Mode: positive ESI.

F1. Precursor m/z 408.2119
{"mz_array": [70.066, 84.045, 86.095, 102.054, 110.070, 120.079, 121.084, 129.064, 129.101, 136.074, 159.089, 166.085, 170.118, 173.125, 175.114, 197.127, 199.105, 215.137, 216.142, 227.102, 231.111, 243.131], "intensity_array": [71, 103, 439, 231, 103, 1000, 96, 66, 232, 80, 67, 313, 114, 142, 60, 303, 83, 754, 63, 112, 61, 61], "ann": ["", "C4H6NO+", "C5H12N+", "C4H8NO2+", "C5H8N3+", "", "", "C5H9N2O2+", "C6H13N2O+", "C8H10NO+", "C10H11N2+", "C9H12NO2+", "", "", "", "C10H17N2O2+", "C9H15N2O3+", "C10H19N2O3+", "", "C10H15N2O4+", "C13H15N2O2+", "C11H19N2O4+"]}
-> [M+H]+ of C20H29N3O6; a weak lead is Glu-Ile-Phe, CCC(C)C(NC(=O)C(N)CCC(=O)O)C(=O)NC(Cc1ccccc1)C(=O)O or something close to it. Confidence 0.53. RT 3.3 min.
Structure candidates for C20H29N3O6 [M+H]+, most likely first: Glu-Leu-Phe, CC(C)CC(NC(=O)C(N)CCC(=O)O)C(=O)NC(Cc1ccccc1)C(=O)O 30% | Glu-Ile-Phe, CCC(C)C(NC(=O)C(N)CCC(=O)O)C(=O)NC(Cc1ccccc1)C(=O)O 28% | not listed 42%

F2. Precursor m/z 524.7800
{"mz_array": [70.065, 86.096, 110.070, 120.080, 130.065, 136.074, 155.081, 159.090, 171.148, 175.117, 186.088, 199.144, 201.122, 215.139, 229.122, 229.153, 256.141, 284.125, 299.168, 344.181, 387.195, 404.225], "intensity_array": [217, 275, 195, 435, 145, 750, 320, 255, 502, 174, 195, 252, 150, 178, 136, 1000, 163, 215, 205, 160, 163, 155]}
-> By mass alone: 86.096 C5H12N+, 70.065 C4H8N+. Possible markers: 86.096 (leucine or isoleucine immonium), 70.065 (proline immonium). Formula: undetermined. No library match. RT 3.4 min.

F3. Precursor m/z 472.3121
{"mz_array": [72.081, 86.096, 102.054, 120.080, 129.100, 132.100, 136.074, 143.117, 197.127, 201.122, 214.154, 215.138, 216.141, 225.120, 229.117, 229.152, 231.169, 235.107, 242.147, 243.132, 244.136, 245.184], "intensity_array": [172, 805, 190, 206, 190, 190, 180, 130, 413, 979, 154, 1000, 120, 134, 922, 221, 246, 129, 206, 639, 140, 275], "ann": ["C4H10N+", "C5H12N+", "C4H8NO2+", "", "", "C6H14NO2+", "C8H10NO+", "C7H15N2O+", "C10H17N2O2+", "C9H17N2O3+", "C10H20N3O2+", "C10H19N2O3+", "", "", "C10H17N2O4+", "C11H21N2O3+", "C11H23N2O3+", "C12H15N2O3+", "C11H20N3O3+", "C11H19N2O4+", "", "C12H25N2O3+"]}
-> Best ion formula, uncertain: C22H42N5O6+. This spectrum alone may not be enough to confirm it. Confidence 0.59. RT 3.4 min.

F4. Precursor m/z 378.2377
{"mz_array": [70.066, 86.096, 110.071, 120.079, 121.083, 132.080, 132.099, 159.090, 176.105, 181.102, 185.162, 207.087, 217.129, 229.153, 233.159, 263.136, 279.167, 280.100, 305.086], "intensity_array": [124, 207, 175, 1000, 76, 47, 60, 68, 108, 45, 189, 45, 191, 505, 70, 41, 41, 68, 47], "ann": ["C4H8N+", "C5H12N+", "C5H8N3+", "", "", "C9H10N+", "C6H14NO2+", "C10H11N2+", "C11H14NO+", "", "C10H21N2O+", "", "", "C11H21N2O3+", "", "C14H19N2O3+", "C15H23N2O3+", "", ""]}
-> [M+H]+ of C20H31N3O4; a weak lead is Phe-Leu-Val, CC(C)CC(NC(=O)C(N)Cc1ccccc1)C(=O)NC(C(=O)O)C(C)C or something close to it. Confidence 0.52. RT 3.4 min.

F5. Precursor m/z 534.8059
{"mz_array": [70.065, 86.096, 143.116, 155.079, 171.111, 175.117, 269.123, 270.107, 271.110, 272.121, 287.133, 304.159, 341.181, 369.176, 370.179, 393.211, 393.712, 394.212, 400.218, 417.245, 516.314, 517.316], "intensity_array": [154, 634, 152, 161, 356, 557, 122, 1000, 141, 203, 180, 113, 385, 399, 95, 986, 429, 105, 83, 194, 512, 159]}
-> By mass alone: 86.096 C5H12N+, 70.065 C4H8N+. Possible markers: 86.096 (leucine or isoleucine immonium), 70.065 (proline immonium). Formula: undetermined. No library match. RT 3.4 min.

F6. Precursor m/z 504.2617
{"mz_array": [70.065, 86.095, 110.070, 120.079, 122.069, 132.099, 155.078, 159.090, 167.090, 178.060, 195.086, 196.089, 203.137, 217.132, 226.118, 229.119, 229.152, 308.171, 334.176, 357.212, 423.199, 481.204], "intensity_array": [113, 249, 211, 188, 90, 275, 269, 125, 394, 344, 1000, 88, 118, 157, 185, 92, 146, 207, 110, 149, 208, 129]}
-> By mass alone: 86.095 C5H12N+, 70.065 C4H8N+. Possible markers: 86.095 (leucine or isoleucine immonium). Formula: undetermined. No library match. RT 3.5 min.

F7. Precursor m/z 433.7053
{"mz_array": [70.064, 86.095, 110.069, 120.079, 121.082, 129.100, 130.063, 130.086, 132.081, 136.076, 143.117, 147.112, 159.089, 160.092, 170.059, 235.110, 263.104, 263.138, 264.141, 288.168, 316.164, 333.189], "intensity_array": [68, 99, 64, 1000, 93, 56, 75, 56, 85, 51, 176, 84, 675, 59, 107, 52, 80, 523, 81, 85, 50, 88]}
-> By mass alone: 132.081 C9H10N+, 130.086 C6H12NO2+, 86.095 C5H12N+, 70.064 C4H8N+. Formula: undetermined. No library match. RT 3.5 min.

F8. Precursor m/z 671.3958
{"mz_array": [120.079, 155.080, 185.163, 199.105, 199.141, 213.121, 213.156, 227.101, 229.152, 243.134, 249.122, 254.148, 261.142, 270.109, 341.178, 358.197, 359.202, 369.178, 371.229, 442.238, 459.244, 500.272], "intensity_array": [155, 145, 175, 224, 115, 111, 333, 326, 155, 185, 135, 156, 109, 217, 129, 1000, 260, 146, 269, 106, 241, 218], "ann": ["", "C7H11N2O2+", "C10H21N2O+", "C9H15N2O3+", "", "C10H17N2O3+", "", "", "C11H21N2O3+", "", "C13H17N2O3+", "C12H20N3O3+", "", "C16H16NO3+", "", "", "", "", "C22H31N2O3+", "", "", ""]}
-> Likely formula C31H54N6O10 ([M+H]+, ion C31H55N6O10+). Confidence 0.88. RT 3.5 min.

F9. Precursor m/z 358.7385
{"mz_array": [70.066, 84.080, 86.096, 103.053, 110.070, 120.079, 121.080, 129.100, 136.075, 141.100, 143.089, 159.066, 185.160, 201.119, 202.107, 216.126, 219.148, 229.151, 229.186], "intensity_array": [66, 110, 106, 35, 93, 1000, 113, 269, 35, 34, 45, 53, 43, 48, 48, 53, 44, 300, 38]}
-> By mass alone: 86.096 C5H12N+, 84.080 C5H10N+, 70.066 C4H8N+. Formula: undetermined. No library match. RT 3.6 min.

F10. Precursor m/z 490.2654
{"mz_array": [86.096, 99.054, 120.078, 130.063, 132.080, 132.100, 159.090, 185.104, 187.084, 187.142, 188.087, 201.121, 215.137, 216.140, 229.154, 230.127, 231.129, 233.148, 243.132, 245.184, 258.123, 272.159], "intensity_array": [394, 492, 175, 572, 529, 349, 803, 148, 1000, 327, 139, 240, 982, 187, 210, 967, 188, 551, 554, 207, 537, 198], "ann": ["C5H12N+", "C4H7N2O+", "", "C9H8N+", "C9H10N+", "C6H14NO2+", "C10H11N2+", "C12H13N2+", "C11H11N2O+", "C9H19N2O2+", "", "C9H17N2O3+", "C10H19N2O3+", "", "", "C13H16N3O+", "", "C10H21N2O4+", "C11H19N2O4+", "C12H25N2O3+", "", ""]}
-> Likely formula C24H35N5O6 ([M+H]+, ion C24H36N5O6+). A better scan would help confirm this. Confidence 0.83. RT 3.6 min.

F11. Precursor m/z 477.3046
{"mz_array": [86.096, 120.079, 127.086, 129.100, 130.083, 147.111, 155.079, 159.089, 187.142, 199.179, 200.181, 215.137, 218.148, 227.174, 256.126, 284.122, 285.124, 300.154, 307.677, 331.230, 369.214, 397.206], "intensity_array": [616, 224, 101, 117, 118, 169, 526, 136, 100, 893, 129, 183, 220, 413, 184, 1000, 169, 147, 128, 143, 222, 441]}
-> By mass alone: 86.096 C5H12N+. Possible markers: 86.096 (leucine or isoleucine immonium). Formula: undetermined. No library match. RT 3.6 min.

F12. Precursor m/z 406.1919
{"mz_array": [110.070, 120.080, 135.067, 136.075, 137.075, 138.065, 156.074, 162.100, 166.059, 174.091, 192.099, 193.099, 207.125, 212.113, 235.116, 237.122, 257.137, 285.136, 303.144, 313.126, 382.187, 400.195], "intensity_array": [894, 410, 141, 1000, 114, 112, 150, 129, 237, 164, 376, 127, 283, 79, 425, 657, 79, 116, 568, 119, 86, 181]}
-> Formula: undetermined. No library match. RT 3.6 min.

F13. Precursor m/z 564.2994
{"mz_array": [70.065, 86.095, 120.079, 121.084, 136.075, 150.056, 155.078, 159.089, 175.106, 177.100, 183.145, 215.137, 243.133, 249.122, 268.166, 277.117, 288.190, 297.127, 302.149, 387.236, 451.199, 452.200], "intensity_array": [127, 186, 1000, 131, 145, 153, 693, 303, 156, 242, 153, 141, 138, 678, 170, 731, 178, 272, 500, 127, 779, 165], "ann": ["C4H8N+", "C5H12N+", "", "", "C8H10NO+", "", "", "C10H11N2+", "C7H15N2O3+", "C10H13N2O+", "", "C10H19N2O3+", "C11H19N2O4+", "C13H17N2O3+", "C18H22NO+", "", "", "", "", "", "C22H31N2O8+", ""]}
-> Likely formula C27H41N5O8 ([M+H]+, ion C27H42N5O8+). A better scan would help confirm this. Confidence 0.89. RT 3.6 min.
Structure candidates for C27H41N5O8 [M+H]+, most likely first: CC(C)CC(NC(=O)C(CCC(=O)O)NC(=O)C(N)Cc1ccccc1)C(=O)NCC(=O)NC(C(=O)O)C(C)C (in silico) 10% | not listed 90%

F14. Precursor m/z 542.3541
{"mz_array": [70.065, 86.096, 120.079, 136.073, 143.117, 159.090, 169.130, 171.111, 183.146, 187.141, 188.144, 197.126, 198.132, 211.142, 215.137, 216.142, 229.154, 230.155, 300.156, 302.148, 310.211, 328.220], "intensity_array": [96, 181, 67, 71, 58, 57, 33, 25, 29, 192, 27, 245, 32, 35, 1000, 153, 180, 33, 27, 31, 83, 44], "ann": ["C4H8N+", "C5H12N+", "", "C8H10NO+", "C7H15N2O+", "C10H11N2+", "", "", "", "C9H19N2O2+", "", "C10H17N2O2+", "", "", "C10H19N2O3+", "", "C11H21N2O3+", "", "", "", "C16H28N3O3+", "C16H30N3O4+"]}
-> Likely formula C26H47N5O7 ([M+H]+, ion C26H48N5O7+). Confidence 0.87. RT 3.7 min.

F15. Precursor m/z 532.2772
{"mz_array": [86.095, 126.020, 130.062, 132.078, 143.042, 144.079, 159.090, 160.092, 170.058, 187.085, 187.105, 215.100, 229.153, 273.159, 274.118, 275.120, 284.101, 301.153, 302.112, 302.154, 318.181, 335.235], "intensity_array": [36, 38, 63, 127, 50, 75, 1000, 121, 44, 51, 80, 59, 71, 32, 174, 30, 32, 245, 105, 63, 100, 37], "ann": ["", "", "", "C9H10N+", "", "C10H10N+", "C10H11N2+", "", "C11H8NO+", "C11H11N2O+", "", "C9H15N2O4+", "C11H21N2O3+", "", "", "", "", "C17H21N2O3+", "", "", "C22H24NO+", ""]}
-> Likely formula C26H37N5O7 ([M+H]+, ion C26H38N5O7+). Likely class: Polypeptides. Confidence 0.90. RT 3.7 min.
Structure candidates for C26H37N5O7 [M+H]+, most likely first: CCC(C)C(NC(=O)C(Cc1c[nH]c2ccccc12)NC(=O)C(CC(=O)O)NC(=O)C(N)C(C)C)C(=O)O (in silico) 8% | CC(C)CC(NC(=O)C(Cc1c[nH]c2ccccc12)NC(=O)C(CC(=O)O)NC(=O)C(N)C(C)C)C(=O)O (in silico) 4% | not listed 88%

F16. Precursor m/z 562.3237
{"mz_array": [86.096, 120.080, 136.074, 185.092, 186.089, 213.084, 217.132, 223.106, 224.107, 229.154, 231.168, 245.128, 251.101, 270.106, 287.134, 332.159, 370.172, 380.145, 381.144, 398.166, 415.255, 562.321], "intensity_array": [164, 232, 247, 244, 110, 192, 107, 1000, 185, 138, 170, 110, 494, 132, 275, 148, 173, 553, 136, 426, 113, 132], "ann": ["C5H12N+", "", "C8H10NO+", "C8H13N2O3+", "C12H12NO+", "C9H13N2O4+", "C13H17N2O+", "C11H15N2O3+", "", "C11H21N2O3+", "C11H23N2O3+", "C14H17N2O2+", "C12H15N2O4+", "C11H16N3O5+", "", "C17H22N3O4+", "C20H24N3O4+", "", "", "C16H24N5O7+", "C24H35N2O4+", "precursor"]}
-> Likely formula C28H43N5O7 ([M+H]+, ion C28H44N5O7+). A better scan would help confirm this. Confidence 0.92. RT 3.7 min.
Structure candidates for C28H43N5O7 [M+H]+, most likely first: CCC(C)C(NC(=O)C(CO)NC(=O)C1CCCN1C(=O)C(N)Cc1ccccc1)C(=O)NC(C(=O)O)C(C)C (in silico) 6% | CC(C)CC(NC(=O)C(CO)NC(=O)C1CCCN1C(=O)C(N)Cc1ccccc1)C(=O)NC(C(=O)O)C(C)C (in silico) 5% | not listed 89%

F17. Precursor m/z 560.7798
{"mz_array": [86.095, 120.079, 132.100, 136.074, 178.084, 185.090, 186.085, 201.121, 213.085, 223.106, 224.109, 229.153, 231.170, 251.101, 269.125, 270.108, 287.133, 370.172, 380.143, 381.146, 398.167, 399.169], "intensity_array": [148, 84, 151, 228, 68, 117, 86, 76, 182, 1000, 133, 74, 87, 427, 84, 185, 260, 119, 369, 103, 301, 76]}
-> By mass alone: 86.095 C5H12N+. Formula: undetermined. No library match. RT 3.7 min.

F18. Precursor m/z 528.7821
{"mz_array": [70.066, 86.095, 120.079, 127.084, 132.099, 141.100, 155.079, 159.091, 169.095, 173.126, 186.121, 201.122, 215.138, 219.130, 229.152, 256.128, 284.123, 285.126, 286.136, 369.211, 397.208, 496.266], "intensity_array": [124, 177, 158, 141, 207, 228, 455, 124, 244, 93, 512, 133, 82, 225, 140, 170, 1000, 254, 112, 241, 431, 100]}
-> By mass alone: 86.095 C5H12N+. Possible markers: 86.095 (leucine or isoleucine immonium). Formula: undetermined. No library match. RT 3.7 min.

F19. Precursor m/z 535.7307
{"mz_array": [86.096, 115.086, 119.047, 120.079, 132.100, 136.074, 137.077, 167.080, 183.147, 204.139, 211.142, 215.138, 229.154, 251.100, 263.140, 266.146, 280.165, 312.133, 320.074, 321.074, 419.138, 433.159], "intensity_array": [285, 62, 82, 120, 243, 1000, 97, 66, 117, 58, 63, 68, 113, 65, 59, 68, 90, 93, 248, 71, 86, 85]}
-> By mass alone: 115.086 C5H11N2O+, 86.096 C5H12N+. Possible markers: 86.096 (leucine or isoleucine immonium). Formula: undetermined. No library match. RT 3.8 min.

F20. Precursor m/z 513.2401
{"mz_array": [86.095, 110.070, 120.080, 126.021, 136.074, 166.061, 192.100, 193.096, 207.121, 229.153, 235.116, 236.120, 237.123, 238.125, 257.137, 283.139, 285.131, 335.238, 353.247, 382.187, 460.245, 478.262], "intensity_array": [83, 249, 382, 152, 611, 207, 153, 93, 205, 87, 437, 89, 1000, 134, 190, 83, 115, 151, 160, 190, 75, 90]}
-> By mass alone: 86.095 C5H12N+. Candidate ion formulas, none certain: C22H38N2NaO10+ (score 0.10, explains 93%). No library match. RT 3.8 min.

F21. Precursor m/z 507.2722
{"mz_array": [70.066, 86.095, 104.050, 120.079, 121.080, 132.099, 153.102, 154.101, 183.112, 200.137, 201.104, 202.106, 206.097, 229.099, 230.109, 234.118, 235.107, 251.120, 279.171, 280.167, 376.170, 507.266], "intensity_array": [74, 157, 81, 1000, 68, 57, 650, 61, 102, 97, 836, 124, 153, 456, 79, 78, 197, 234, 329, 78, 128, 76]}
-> By mass alone: 153.102 C8H13N2O+, 86.095 C5H12N+. Possible markers: 86.095 (leucine or isoleucine immonium). Formula: undetermined. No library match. RT 3.8 min.

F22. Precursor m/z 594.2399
{"mz_array": [86.096, 120.080, 126.021, 187.141, 197.127, 201.122, 208.061, 215.104, 215.139, 227.141, 229.116, 267.132, 317.227, 328.188, 335.234, 336.244, 353.244, 460.252, 461.255, 478.263, 479.262, 480.266], "intensity_array": [205, 215, 190, 271, 157, 277, 241, 121, 403, 168, 521, 224, 161, 373, 704, 187, 175, 593, 239, 1000, 288, 116], "ann": ["C5H12N+", "", "C2H8NO3S+", "", "", "", "C7H14NO4S+", "C14H15O2+", "", "C16H19O+", "", "", "", "C17H30NO3S+", "", "", "C24H33O2+", "", "", "", "", ""]}
-> Likely formula C26H43NO10S2 ([M+H]+, ion C26H44NO10S2+). Likely class: Steroids and steroid derivatives. A better scan would help confirm this. Confidence 0.71. RT 3.8 min.
Structure candidates for C26H43NO10S2 [M+H]+, most likely first: CC(CCC(=O)NCCS(=O)(=O)O)C1CCC2C3C(=O)CC4CC(OS(=O)(=O)O)CCC4(C)C3CC(O)C12C (in silico) 10% | not listed 90%

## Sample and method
Organism: Mus musculus
Acquired on: impact
Method: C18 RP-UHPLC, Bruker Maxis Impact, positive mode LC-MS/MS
